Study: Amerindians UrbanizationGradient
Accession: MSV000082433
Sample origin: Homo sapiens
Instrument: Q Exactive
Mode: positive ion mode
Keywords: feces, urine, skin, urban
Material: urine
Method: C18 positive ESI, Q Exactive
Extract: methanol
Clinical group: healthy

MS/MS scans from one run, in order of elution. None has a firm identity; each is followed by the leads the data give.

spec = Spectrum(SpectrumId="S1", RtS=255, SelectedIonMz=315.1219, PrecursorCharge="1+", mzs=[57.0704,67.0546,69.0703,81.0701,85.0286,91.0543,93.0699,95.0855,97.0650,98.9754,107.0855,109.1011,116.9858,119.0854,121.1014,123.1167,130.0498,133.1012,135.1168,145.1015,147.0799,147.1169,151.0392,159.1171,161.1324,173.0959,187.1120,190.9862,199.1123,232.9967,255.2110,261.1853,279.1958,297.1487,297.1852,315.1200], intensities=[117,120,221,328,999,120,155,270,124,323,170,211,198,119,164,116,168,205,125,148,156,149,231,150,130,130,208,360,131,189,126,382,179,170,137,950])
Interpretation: Low-mass fragments fit 161.1324 C12H17+, 159.1171 C12H15+, 147.1169 C11H15+, 145.1015 C11H13+, 135.1168 C10H15+, 133.1012 C10H13+, 130.0498 C5H8NO3+, 123.1167 C9H15+, 121.1014 C9H13+, 119.0854 C9H11+, 109.1011 C8H13+, 107.0855 C8H11+, 97.0650 C6H9O+, 95.0855 C7H11+, 93.0699 C7H9+, 91.0543 C7H7+, 85.0286 C4H5O2+, 81.0701 C6H9+, 69.0703 C5H9+, 67.0546 C5H7+, 57.0704 C4H9+.

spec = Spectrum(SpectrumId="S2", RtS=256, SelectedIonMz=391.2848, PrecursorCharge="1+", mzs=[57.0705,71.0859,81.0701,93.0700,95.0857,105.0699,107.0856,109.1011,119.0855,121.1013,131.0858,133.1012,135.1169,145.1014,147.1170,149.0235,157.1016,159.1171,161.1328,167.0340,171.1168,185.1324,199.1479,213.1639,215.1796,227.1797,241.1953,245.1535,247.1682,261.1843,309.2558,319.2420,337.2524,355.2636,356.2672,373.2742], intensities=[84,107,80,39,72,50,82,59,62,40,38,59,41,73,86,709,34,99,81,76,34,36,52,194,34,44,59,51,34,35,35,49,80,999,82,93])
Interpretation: [M+H]+ of C24H38O4; probably 12-Ketolithocholic acid, CC(CCC(=O)O)C1CCC2C3CCC4CC(O)CCC4(C)C3CC(=O)C12C or a near isomer. Class: Steroids and steroid derivatives. (p = 0.74).
Chance of each structure for C24H38O4 [M+H]+: 12-Ketolithocholic acid, CC(CCC(=O)O)C1CCC2C3CCC4CC(O)CCC4(C)C3CC(=O)C12C 0.28; 3beta-Hydroxy-11-oxo-5beta-cholan-24-oic Acid, CC(CCC(=O)O)C1CCC2C3CCC4CC(O)CCC4(C)C3C(=O)CC12C 0.12; 3alpha,7beta-Dihydroxy-5beta-chol-22-en-24-oic Acid, CC(C=CC(=O)O)C1CCC2C3C(O)CC4CC(O)CCC4(C)C3CCC12C 0.06; 7beta-Hydroxy-12-oxo-5beta-cholan-24-oic Acid, CC(CCC(=O)O)C1CCC2C3C(O)CC4CCCCC4(C)C3CC(=O)C12C 0.05; something else 0.49
Fragment ions: 57.0705: C4H9+; 71.0859: C5H11+; 81.0701: C6H9+; 95.0857: C7H11+; 105.0699: C8H9+; 107.0856: C8H11+; 109.1011: C8H13+; 119.0855: C9H11+; 133.1012: C10H13+; 135.1169: C10H15+; 145.1014: C11H13+; 147.1170: C11H15+; 149.0235: C8H5O3+; 159.1171: C12H15+; 161.1328: C12H17+; 167.0340: C8H7O4+; 199.1479: C15H19+ (C9H20O4 lost); 213.1639: C16H21+ (C8H18O4 lost); 227.1797: C17H23+ (C7H16O4 lost); 241.1953: C18H25+ (C6H14O4 lost); 245.1535: C16H21O2+ (C8H18O2 lost); 319.2420: C24H31+ (H8O4 lost); 337.2524: C24H33O+ (3 H2O lost); 355.2636: C24H35O2+ (2 H2O lost); 373.2742: C24H37O3+ (H2O lost)

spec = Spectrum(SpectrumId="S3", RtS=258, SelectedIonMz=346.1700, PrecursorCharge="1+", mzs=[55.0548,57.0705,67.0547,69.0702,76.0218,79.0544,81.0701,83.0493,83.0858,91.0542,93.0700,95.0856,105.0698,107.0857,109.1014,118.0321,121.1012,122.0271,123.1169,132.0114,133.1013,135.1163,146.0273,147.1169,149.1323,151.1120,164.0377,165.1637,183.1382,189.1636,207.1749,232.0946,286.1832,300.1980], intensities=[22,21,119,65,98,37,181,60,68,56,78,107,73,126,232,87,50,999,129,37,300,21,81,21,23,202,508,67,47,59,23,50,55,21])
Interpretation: Low-mass fragments fit 165.1637 C12H21+, 151.1120 C10H15O+, 133.1013 C10H13+, 123.1169 C9H15+, 109.1014 C8H13+, 107.0857 C8H11+, 105.0698 C8H9+, 95.0856 C7H11+, 93.0700 C7H9+, 91.0542 C7H7+, 83.0858 C6H11+, 83.0493 C5H7O+, 81.0701 C6H9+, 69.0702 C5H9+, 67.0547 C5H7+. Ranked ion formulas (unconfirmed): C16H28NO5S+ (100% of fragment height).

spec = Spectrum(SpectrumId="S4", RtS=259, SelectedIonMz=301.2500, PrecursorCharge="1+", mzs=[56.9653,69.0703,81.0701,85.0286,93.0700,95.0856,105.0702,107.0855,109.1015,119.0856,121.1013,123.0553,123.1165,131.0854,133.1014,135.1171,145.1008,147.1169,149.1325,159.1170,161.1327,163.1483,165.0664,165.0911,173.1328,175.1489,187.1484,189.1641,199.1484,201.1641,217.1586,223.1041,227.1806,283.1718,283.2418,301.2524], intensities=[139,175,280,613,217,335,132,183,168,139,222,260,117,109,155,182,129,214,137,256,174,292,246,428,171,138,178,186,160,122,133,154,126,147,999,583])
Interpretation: Tentative composition C21H33O+. (p = 0.76).
Fragment ions: 69.0703: C5H9+; 81.0701: C6H9+; 93.0700: C7H9+; 95.0856: C7H11+; 105.0702: C8H9+ (C13H24O lost); 107.0855: C8H11+ (C13H22O lost); 109.1015: C8H13+ (C13H20O lost); 119.0856: C9H11+ (C12H22O lost); 121.1013: C9H13+ (C12H20O lost); 123.1165: C9H15+ (C12H18O lost); 131.0854: C10H11+ (C11H22O lost); 133.1014: C10H13+ (C11H20O lost); 135.1171: C10H15+ (C11H18O lost); 145.1008: C11H13+ (C10H20O lost); 147.1169: C11H15+ (C10H18O lost); 149.1325: C11H17+ (C10H16O lost); 159.1170: C12H15+ (C9H18O lost); 161.1327: C12H17+ (C9H16O lost); 163.1483: C12H19+ (C9H14O lost); 173.1328: C13H17+ (C8H16O lost); 175.1489: C13H19+ (C8H14O lost); 187.1484: C14H19+ (C7H14O lost); 189.1641: C14H21+ (C7H12O lost); 199.1484: C15H19+ (C6H14O lost); 201.1641: C15H21+ (C6H12O lost); 217.1586: C15H21O+ (C6H12 lost); 227.1806: C17H23+ (C4H10O lost); 283.2418: C21H31+ (H2O lost); 301.2524: precursor

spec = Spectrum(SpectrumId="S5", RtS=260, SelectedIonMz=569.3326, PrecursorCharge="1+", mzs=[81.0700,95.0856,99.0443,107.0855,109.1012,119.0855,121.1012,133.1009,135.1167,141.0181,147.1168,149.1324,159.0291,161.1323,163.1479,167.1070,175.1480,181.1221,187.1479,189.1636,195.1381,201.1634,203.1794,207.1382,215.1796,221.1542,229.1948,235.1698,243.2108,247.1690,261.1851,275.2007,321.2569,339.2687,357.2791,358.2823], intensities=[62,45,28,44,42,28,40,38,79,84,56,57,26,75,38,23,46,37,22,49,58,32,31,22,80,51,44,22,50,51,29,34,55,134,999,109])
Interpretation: [M+H]+ of C30H48O10; probably CC(CCC(=O)O)C1CCC2C3C(O)CC4CC(OC5OC(C(=O)O)C(O)C(O)C5O)CCC4(C)C3CCC12C or a near isomer. Class: Steroids and steroid derivatives. (p = 0.86).
Fragment ions: 81.0700: C6H9+; 95.0856: C7H11+; 107.0855: C8H11+; 109.1012: C8H13+; 135.1167: C10H15+; 141.0181: C6H5O4+; 147.1168: C11H15+; 149.1324: C11H17+; 161.1323: C12H17+; 175.1480: C13H19+; 189.1636: C14H21+; 195.1381: C12H19O2+; 215.1796: C16H23+; 221.1542: C14H21O2+; 229.1948: C17H25+; 243.2108: C18H27+; 247.1690: C16H23O2+; 339.2687: C24H35O+; 357.2791: C24H37O2+

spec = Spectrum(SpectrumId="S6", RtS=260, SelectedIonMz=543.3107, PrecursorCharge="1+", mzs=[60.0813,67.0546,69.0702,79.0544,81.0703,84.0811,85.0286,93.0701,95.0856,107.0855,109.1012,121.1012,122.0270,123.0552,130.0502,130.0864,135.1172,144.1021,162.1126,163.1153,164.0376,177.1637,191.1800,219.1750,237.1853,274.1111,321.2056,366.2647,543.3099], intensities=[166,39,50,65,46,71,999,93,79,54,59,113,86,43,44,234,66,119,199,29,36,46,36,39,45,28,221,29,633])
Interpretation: Low-mass fragments fit 144.1021 C7H14NO2+, 135.1172 C10H15+, 130.0864 C6H12NO2+, 121.1012 C9H13+, 109.1012 C8H13+, 107.0855 C8H11+, 95.0856 C7H11+, 93.0701 C7H9+, 85.0286 C4H5O2+, 84.0811 C5H10N+, 79.0544 C6H7+, 60.0813 C3H10N+. Commonly read as 85.0286 (the acylcarnitine marker), though other structures fit. Ranked ion formulas (unconfirmed): C27H47N2O7S+ (100% of fragment height).

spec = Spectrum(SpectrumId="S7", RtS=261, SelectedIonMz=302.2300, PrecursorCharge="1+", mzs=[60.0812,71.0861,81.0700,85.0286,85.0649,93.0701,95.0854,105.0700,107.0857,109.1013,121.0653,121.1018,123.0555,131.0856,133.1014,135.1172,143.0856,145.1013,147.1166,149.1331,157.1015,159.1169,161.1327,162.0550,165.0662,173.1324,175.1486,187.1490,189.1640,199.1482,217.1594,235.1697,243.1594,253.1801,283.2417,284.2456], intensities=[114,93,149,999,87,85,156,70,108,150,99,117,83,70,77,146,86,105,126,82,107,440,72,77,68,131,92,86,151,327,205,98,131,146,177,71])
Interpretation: Low-mass fragments fit 95.0854 C7H11+, 93.0701 C7H9+, 85.0649 C5H9O+, 85.0286 C4H5O2+, 81.0700 C6H9+, 71.0861 C5H11+, 60.0812 C3H10N+. Commonly read as 85.0286 (the acylcarnitine marker), though other structures fit.

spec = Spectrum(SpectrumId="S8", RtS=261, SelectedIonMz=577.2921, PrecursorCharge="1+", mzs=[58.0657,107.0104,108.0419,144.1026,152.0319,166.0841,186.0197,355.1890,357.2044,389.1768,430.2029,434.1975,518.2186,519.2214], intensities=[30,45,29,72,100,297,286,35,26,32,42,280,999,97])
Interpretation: Tentative composition C28H46N2NaO7S+. (p = 0.57).
Fragment ions: 107.0104: C4H4NaO2+; 144.1026: C7H14NO2+; 152.0319: C5H7NNaO3+; 166.0841: C7H13NNaO2+; 430.2029: C22H33NNaO4S+ (C6H13NO3 lost); 434.1975: C21H33NNaO5S+ (C7H13NO2 lost); 518.2186: C25H37NNaO7S+ (C3H9N lost)

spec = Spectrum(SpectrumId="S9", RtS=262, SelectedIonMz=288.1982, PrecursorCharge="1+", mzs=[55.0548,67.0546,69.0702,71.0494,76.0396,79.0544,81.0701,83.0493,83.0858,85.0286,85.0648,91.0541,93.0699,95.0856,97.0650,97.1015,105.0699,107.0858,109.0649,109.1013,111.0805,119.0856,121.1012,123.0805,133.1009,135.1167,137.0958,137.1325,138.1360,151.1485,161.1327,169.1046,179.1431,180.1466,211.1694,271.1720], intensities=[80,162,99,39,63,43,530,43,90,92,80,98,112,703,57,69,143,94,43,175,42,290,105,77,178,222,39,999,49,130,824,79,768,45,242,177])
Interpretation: Tentative composition C15H30NO2S+. (p = 0.59).
Fragment ions: 55.0548: C4H7+; 67.0546: C5H7+; 69.0702: C5H9+; 76.0396: C2H6NO2+; 79.0544: C6H7+; 81.0701: C6H9+; 83.0493: C5H7O+; 83.0858: C6H11+; 85.0286: C4H5O2+; 85.0648: C5H9O+; 91.0541: C7H7+ (C8H23NO2S lost); 93.0699: C7H9+ (C8H21NO2S lost); 95.0856: C7H11+ (C8H19NO2S lost); 97.0650: C6H9O+ (C9H21NOS lost); 97.1015: C7H13+ (C8H17NO2S lost); 105.0699: C8H9+ (C7H21NO2S lost); 107.0858: C8H11+ (C7H19NO2S lost); 109.0649: C7H9O+ (C8H21NOS lost); 109.1013: C8H13+ (C7H17NO2S lost); 111.0805: C7H11O+ (C8H19NOS lost); 119.0856: C9H11+ (C6H19NO2S lost); 121.1012: C9H13+ (C6H17NO2S lost); 123.0805: C8H11O+ (C7H19NOS lost); 133.1009: C10H13+ (C5H17NO2S lost); 135.1167: C10H15+ (C5H15NO2S lost); 137.1325: C10H17+ (C5H13NO2S lost); 151.1485: C11H19+ (C4H11NO2S lost); 161.1327: C12H17+ (C3H13NO2S lost); 169.1046: C10H17S+ (C5H13NO2 lost); 179.1431: C12H19O+ (C3H11NOS lost); 211.1694: C13H23O2+ (C2H7NS lost); 271.1720: C15H27O2S+ (NH3 lost)

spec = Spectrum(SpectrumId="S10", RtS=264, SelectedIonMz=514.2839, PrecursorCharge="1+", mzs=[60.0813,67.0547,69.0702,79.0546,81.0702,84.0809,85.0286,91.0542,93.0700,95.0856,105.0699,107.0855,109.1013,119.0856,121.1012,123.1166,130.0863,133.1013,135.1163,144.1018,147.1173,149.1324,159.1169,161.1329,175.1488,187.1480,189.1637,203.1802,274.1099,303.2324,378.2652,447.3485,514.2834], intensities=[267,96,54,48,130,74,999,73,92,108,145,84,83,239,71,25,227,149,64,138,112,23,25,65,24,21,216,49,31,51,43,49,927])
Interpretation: Ranked ion formulas (unconfirmed): C26H44NO7S+ (100% of fragment height); C30H41KN3O2+ (100% of fragment height); C22H44NO12+ (100% of fragment height). Under C26H44NO7S+: fragment formulas: 378.2652 C22H36NO4+, 303.2324 C20H31O2+, 203.1802 C15H23+, 189.1637 C14H21+, 161.1329 C12H17+, 147.1173 C11H15+, 144.1018 C7H14NO2+, 135.1163 C10H15+, 133.1013 C10H13+, 130.0863 C6H12NO2+, 121.1012 C9H13+, 119.0856 C9H11+, 109.1013 C8H13+, 107.0855 C8H11+, 105.0699 C8H9+, 95.0856 C7H11+, 93.0700 C7H9+, 91.0542 C7H7+, 85.0286 C4H5O2+, 84.0809 C5H10N+, 81.0702 C6H9+, 79.0546 C6H7+, 69.0702 C5H9+, 67.0547 C5H7+, 60.0813 C3H10N+.

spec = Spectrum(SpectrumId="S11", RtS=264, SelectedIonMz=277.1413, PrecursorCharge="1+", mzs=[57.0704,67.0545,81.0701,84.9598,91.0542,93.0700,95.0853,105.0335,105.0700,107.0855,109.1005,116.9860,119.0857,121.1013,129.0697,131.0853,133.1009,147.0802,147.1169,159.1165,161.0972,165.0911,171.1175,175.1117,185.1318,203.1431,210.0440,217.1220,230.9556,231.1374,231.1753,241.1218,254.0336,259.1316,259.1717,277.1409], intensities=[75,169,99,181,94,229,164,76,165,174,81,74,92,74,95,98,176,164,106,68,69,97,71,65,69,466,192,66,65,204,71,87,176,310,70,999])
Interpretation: Tentative composition C14H22NaO4+. (p = 0.68).
Fragment ions: 57.0704: C4H9+; 67.0545: C5H7+; 81.0701: C6H9+ (C8H13NaO4 lost); 91.0542: C7H7+ (C7H15NaO4 lost); 93.0700: C7H9+ (C7H13NaO4 lost); 95.0853: C7H11+ (C7H11NaO4 lost); 105.0335: C7H5O+ (C7H17NaO3 lost); 105.0700: C8H9+ (C6H13NaO4 lost); 107.0855: C8H11+ (C6H11NaO4 lost); 109.1005: C8H13+ (C6H9NaO4 lost); 119.0857: C9H11+ (C5H11NaO4 lost); 121.1013: C9H13+ (C5H9NaO4 lost); 129.0697: C10H9+ (C4H13NaO4 lost); 131.0853: C10H11+ (C4H11NaO4 lost); 133.1009: C10H13+ (C4H9NaO4 lost); 147.0802: C10H11O+ (C4H11NaO3 lost); 147.1169: C11H15+ (C3H7NaO4 lost); 159.1165: C12H15+ (C2H7NaO4 lost); 161.0972: C11H13O+ (C3H9NaO3 lost); 165.0911: C10H13O2+ (C4H9NaO2 lost); 171.1175: C13H15+ (CH7NaO4 lost); 175.1117: C12H15O+ (C2H7NaO3 lost); 185.1318: C14H17+ (H5NaO4 lost); 203.1431: C14H19O+ (H3NaO3 lost); 217.1220: C14H17O2+ (H5NaO2 lost); 259.1316: C14H20NaO3+ (H2O lost); 277.1409: precursor

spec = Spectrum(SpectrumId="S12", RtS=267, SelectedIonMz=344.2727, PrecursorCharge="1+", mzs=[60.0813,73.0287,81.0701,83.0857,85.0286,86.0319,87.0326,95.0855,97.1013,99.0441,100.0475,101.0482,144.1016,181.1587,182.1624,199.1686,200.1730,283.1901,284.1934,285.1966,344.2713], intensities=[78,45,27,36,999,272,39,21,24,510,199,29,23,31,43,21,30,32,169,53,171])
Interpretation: Low-mass fragments fit 85.0286 C4H5O2+, 60.0813 C3H10N+. Commonly read as 85.0286 (the acylcarnitine marker), though other structures fit.

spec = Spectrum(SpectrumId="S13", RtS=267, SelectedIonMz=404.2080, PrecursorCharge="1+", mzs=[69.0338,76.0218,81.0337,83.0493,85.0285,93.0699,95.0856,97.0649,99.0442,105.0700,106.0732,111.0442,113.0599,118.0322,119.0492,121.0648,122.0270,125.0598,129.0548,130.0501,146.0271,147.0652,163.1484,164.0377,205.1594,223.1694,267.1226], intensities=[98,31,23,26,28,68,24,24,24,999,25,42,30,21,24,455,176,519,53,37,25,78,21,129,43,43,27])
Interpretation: Tentative composition C22H30NO6+. (p = 0.52).
Chance of each structure for C22H26O6 [M+NH4]+: Cc1ccc(C2OC3COC(c4ccc(C)cc4)OC3C(C(O)CO)O2)cc1 0.39; something else 0.61
Fragment ions: 69.0338: C4H5O+; 93.0699: C7H9+; 105.0700: C8H9+; 111.0442: C6H7O2+; 121.0648: C8H9O+; 125.0598: C7H9O2+; 129.0548: C6H9O3+; 147.0652: C6H11O4+; 205.1594: C14H21O+ (C8H9NO5 lost); 223.1694: C14H23O2+ (C8H7NO4 lost)

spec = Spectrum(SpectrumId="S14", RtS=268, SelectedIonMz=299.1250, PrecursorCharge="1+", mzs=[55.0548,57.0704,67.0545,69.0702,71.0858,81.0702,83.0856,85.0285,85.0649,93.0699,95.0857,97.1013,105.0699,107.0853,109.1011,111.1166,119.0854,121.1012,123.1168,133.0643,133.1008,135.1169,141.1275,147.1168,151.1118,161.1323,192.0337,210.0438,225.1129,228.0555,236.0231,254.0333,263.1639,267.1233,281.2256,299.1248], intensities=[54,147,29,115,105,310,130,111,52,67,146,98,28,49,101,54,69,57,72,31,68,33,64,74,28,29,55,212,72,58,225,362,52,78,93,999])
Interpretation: Tentative composition C16H20NaO4+. This ion alone may not settle the call. (p = 0.84).
Fragment ions: 55.0548: C4H7+; 57.0704: C4H9+; 67.0545: C5H7+; 69.0702: C5H9+; 71.0858: C5H11+; 81.0702: C6H9+; 83.0856: C6H11+; 85.0285: C4H5O2+; 85.0649: C5H9O+; 93.0699: C7H9+; 95.0857: C7H11+; 97.1013: C7H13+; 105.0699: C8H9+ (C8H11NaO4 lost); 107.0853: C8H11+ (C8H9NaO4 lost); 109.1011: C8H13+ (C8H7NaO4 lost); 111.1166: C8H15+ (C8H5NaO4 lost); 119.0854: C9H11+ (C7H9NaO4 lost); 121.1012: C9H13+ (C7H7NaO4 lost); 123.1168: C9H15+ (C7H5NaO4 lost); 133.0643: C9H9O+ (C7H11NaO3 lost); 133.1008: C10H13+ (C6H7NaO4 lost); 135.1169: C10H15+ (C6H5NaO4 lost); 141.1275: C9H17O+ (C7H3NaO3 lost); 147.1168: C11H15+ (C5H5NaO4 lost); 151.1118: C10H15O+ (C6H5NaO3 lost); 161.1323: C12H17+ (C4H3NaO4 lost); 225.1129: C12H17O4+ (C4H3Na lost); 299.1248: precursor

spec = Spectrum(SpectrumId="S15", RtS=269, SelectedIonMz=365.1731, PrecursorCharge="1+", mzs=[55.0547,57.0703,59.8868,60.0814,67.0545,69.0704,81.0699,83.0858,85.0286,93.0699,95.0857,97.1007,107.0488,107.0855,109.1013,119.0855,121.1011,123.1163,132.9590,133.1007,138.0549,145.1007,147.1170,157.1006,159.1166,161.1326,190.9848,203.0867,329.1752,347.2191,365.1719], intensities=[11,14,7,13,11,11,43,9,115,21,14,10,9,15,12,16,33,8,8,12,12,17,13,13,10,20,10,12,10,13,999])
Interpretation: Low-mass fragments fit 161.1326 C12H17+, 159.1166 C12H15+, 157.1006 C12H13+, 147.1170 C11H15+, 145.1007 C11H13+, 133.1007 C10H13+, 123.1163 C9H15+, 121.1011 C9H13+, 119.0855 C9H11+, 109.1013 C8H13+, 107.0855 C8H11+, 97.1007 C7H13+, 95.0857 C7H11+, 93.0699 C7H9+, 85.0286 C4H5O2+, 83.0858 C6H11+, 81.0699 C6H9+, 69.0704 C5H9+, 67.0545 C5H7+, 60.0814 C3H10N+, 57.0703 C4H9+, 55.0547 C4H7+. Commonly read as 85.0286 (the acylcarnitine marker), though other structures fit.

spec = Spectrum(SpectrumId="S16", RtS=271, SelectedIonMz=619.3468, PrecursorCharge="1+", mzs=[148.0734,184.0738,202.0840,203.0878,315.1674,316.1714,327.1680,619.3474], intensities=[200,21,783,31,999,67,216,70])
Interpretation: Likely Stercobilinogen, CCC1C(=O)NC(Cc2[nH]c(Cc3[nH]c(CC4NC(=O)C(C)C4CC)c(C)c3CCC(=O)O)c(CCC(=O)O)c2C)C1C (C33H48N4O6, [M+Na]+). (p = 0.77).
Chance of each structure for C33H48N4O6 [M+Na]+: Stercobilinogen, CCC1C(=O)NC(Cc2[nH]c(Cc3[nH]c(CC4NC(=O)C(C)C4CC)c(C)c3CCC(=O)O)c(CCC(=O)O)c2C)C1C 0.77; something else 0.23
Fragment ions: 148.0734: C7H11NNaO+; 202.0840: C10H13NNaO2+; 619.3474: precursor
